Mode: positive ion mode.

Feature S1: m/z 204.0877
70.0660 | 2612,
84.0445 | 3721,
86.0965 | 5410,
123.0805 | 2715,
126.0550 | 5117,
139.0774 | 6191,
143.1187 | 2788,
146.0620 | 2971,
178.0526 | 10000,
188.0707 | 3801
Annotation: Composition C8H14NO5+; not identified further. A better scan would help confirm this. Much of the strong signal is not assigned to this ion. RT = 1.7 min

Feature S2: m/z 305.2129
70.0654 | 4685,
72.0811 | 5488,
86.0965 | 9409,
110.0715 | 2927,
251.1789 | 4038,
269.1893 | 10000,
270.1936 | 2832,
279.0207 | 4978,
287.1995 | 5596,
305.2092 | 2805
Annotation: Fragments with one fitting formula: 86.0965 C5H12N+, 72.0811 C4H10N+, 70.0654 C4H8N+. No confident formula. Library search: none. RT = 1.9 min

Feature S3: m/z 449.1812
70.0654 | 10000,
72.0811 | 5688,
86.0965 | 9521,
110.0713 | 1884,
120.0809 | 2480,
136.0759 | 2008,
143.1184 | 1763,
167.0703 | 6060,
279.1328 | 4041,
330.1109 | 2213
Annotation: Fragments with one fitting formula: 120.0809 C8H10N+, 86.0965 C5H12N+, 72.0811 C4H10N+, 70.0654 C4H8N+. Formula candidates: C24H25N4O5+ 0.11. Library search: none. RT = 2.2 min

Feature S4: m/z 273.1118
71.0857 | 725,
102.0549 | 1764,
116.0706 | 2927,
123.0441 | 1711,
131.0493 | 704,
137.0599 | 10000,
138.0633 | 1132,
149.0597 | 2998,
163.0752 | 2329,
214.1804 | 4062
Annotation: Possibly a dimer of the ion at 137.0599. Fragments with one fitting formula: 116.0706 C5H10NO2+, 102.0549 C4H8NO2+, 71.0857 C5H11+. No confident formula. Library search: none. RT = 2.8 min

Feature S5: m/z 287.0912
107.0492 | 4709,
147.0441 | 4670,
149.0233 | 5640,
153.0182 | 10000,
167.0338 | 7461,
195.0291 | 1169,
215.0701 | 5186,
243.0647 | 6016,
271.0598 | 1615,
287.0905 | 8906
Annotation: Likely formula C16H14O5 ([M+H]+, ion C16H15O5+). RT = 2.9 min.
Assigned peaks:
287.0905 = C16H15O5+ precursor
271.0598 = C15H11O5+ loss of CH4
243.0647 = C14H11O4+ loss of C2H4O
215.0701 = C13H11O3+ loss of C3H4O2
195.0291 = C9H7O5+ loss of C7H8
167.0338 = C8H7O4+ loss of C8H8O
153.0182 = C7H5O4+ loss of C9H10O
149.0233 = C8H5O3+ loss of C8H10O2
147.0441 = C9H7O2+ loss of C7H8O3
107.0492 = C7H7O+ loss of C9H8O4
Possible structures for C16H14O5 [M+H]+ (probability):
Sakuranetin, COc1cc(O)c2c(c1)OC(c1ccc(O)cc1)CC2=O (8%)
Helichrysetin, COc1cc(O)cc(O)c1C(=O)C=Cc1ccc(O)cc1 (4%)
not listed (88%)

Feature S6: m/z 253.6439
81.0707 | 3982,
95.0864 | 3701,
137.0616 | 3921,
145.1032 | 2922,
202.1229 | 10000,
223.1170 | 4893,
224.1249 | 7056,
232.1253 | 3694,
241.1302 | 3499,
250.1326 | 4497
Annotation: No confident formula. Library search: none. RT = 3.7 min

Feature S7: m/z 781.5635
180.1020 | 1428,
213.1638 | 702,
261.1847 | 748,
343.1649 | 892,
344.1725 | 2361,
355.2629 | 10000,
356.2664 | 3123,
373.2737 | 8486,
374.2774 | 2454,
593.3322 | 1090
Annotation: Best ion formula, uncertain: C48H77O8+. Another ion of the same compound would help confirm this. RT = 3.8 min.
Assigned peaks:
373.2737 = C24H37O3+
355.2629 = C24H35O2+
261.1847 = C17H25O2+
213.1638 = C16H21+

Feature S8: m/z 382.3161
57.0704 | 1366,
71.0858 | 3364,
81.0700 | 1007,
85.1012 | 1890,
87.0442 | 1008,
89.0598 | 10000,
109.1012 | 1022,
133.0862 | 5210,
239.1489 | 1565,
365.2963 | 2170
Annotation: Tentatively 3,6,9,12,15-Pentaoxatetracosan-1-ol, CCCCCCCCCOCCOCCOCCOCCOCCO or a related isomer (C19H40O6, [M+NH4]+). RT = 5.1 min.
Assigned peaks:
239.1489 = C10H23O6+ loss of C9H21N
133.0862 = C6H13O3+
109.1012 = C8H13+
89.0598 = C4H9O2+
87.0442 = C4H7O2+
85.1012 = C6H13+
81.0700 = C6H9+
71.0858 = C5H11+
57.0704 = C4H9+
Possible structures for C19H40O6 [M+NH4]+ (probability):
3,6,9,12,15-Pentaoxatetracosan-1-ol, CCCCCCCCCOCCOCCOCCOCCOCCO (31%)
CC(C)CCCCCCOCCOCCOCCOCCOCCO (6%)
CCC(C)CCCCCOCCOCCOCCOCCOCCO (5%)
not listed (58%)

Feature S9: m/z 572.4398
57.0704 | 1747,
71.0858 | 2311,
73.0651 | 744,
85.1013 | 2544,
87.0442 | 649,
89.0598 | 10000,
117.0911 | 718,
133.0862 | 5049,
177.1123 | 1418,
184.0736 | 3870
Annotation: Fragments with one fitting formula: 89.0598 C4H9O2+, 87.0442 C4H7O2+, 85.1013 C6H13+, 71.0858 C5H11+, 57.0704 C4H9+. No confident formula. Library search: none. RT = 5.2 min

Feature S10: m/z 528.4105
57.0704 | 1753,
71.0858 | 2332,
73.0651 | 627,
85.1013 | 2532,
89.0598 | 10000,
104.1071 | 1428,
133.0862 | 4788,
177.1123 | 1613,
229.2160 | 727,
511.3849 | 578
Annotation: Likely CCCCCCCCCCOCCOCCOCCOCCOCCOCCOCCOCCO or a close isomer (C26H54O9, [M+NH4]+). Class: Organooxygen compounds. RT = 5.2 min.
Assigned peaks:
511.3849 = C26H55O9+ loss of NH3
229.2160 = C14H29O2+
177.1123 = C8H17O4+
133.0862 = C6H13O3+
89.0598 = C4H9O2+
85.1013 = C6H13+
73.0651 = C4H9O+
71.0858 = C5H11+
57.0704 = C4H9+
Possible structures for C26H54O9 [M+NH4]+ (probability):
CCCCCCCCCCOCCOCCOCCOCCOCCOCCOCCOCCO (70%)
not listed (30%)

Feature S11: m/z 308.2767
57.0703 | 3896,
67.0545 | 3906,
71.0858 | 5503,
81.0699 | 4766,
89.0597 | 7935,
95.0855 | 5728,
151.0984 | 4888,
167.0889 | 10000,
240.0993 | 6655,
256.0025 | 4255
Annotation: Fragments with one fitting formula: 95.0855 C7H11+, 89.0597 C4H9O2+, 81.0699 C6H9+, 71.0858 C5H11+, 67.0545 C5H7+, 57.0703 C4H9+. No confident formula. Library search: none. RT = 5.3 min

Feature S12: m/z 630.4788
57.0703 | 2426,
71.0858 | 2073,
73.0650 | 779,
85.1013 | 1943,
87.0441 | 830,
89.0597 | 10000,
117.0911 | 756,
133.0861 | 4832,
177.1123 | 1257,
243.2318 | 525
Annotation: Tentatively CCCCCCCCCCCOCCOCCOCCOCCOCCOCCOCCOCCOCCOCCO or a related isomer (C31H64O11, [M+NH4]+). RT = 5.4 min.
Assigned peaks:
243.2318 = C15H31O2+
177.1123 = C8H17O4+
133.0861 = C6H13O3+
117.0911 = C6H13O2+
89.0597 = C4H9O2+
87.0441 = C4H7O2+
85.1013 = C6H13+
73.0650 = C4H9O+
71.0858 = C5H11+
57.0703 = C4H9+
Possible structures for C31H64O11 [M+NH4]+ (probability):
CCCCCCCCCCCOCCOCCOCCOCCOCCOCCOCCOCCOCCOCCO (60%)
not listed (40%)

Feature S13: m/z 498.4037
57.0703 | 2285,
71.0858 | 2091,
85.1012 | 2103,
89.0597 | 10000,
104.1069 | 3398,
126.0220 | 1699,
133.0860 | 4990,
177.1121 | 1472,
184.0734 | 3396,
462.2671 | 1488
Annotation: Fragments with one fitting formula: 104.1069 C5H14NO+, 89.0597 C4H9O2+, 85.1012 C6H13+, 71.0858 C5H11+, 57.0703 C4H9+. No confident formula. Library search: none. RT = 5.4 min

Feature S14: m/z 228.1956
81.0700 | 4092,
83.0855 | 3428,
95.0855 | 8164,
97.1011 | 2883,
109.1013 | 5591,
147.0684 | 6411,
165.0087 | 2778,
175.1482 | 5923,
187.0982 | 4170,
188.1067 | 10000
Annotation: Best ion formula, uncertain: C13H26NO2+. RT = 5.8 min

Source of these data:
Source: Mus musculus
Acquired on: Q-Exactive
Preparation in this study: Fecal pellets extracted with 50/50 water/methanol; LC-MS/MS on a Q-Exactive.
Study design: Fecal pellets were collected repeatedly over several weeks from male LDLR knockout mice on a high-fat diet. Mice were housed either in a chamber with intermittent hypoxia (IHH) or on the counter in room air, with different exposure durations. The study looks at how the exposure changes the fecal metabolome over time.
Genotype: LDLR knockout
Extract: 50/50 water/methanol
Latitude and longitude as deposited: 32.84 N, 117.26 W
Cage: 6
Setting: In chamber
Dose: 6 weeks
Treatment: intermittent hypoxia (IHH)
Medium: high-fat diet
Material: feces
Time: collection 5
Project: Mouse Fecal Metabolites
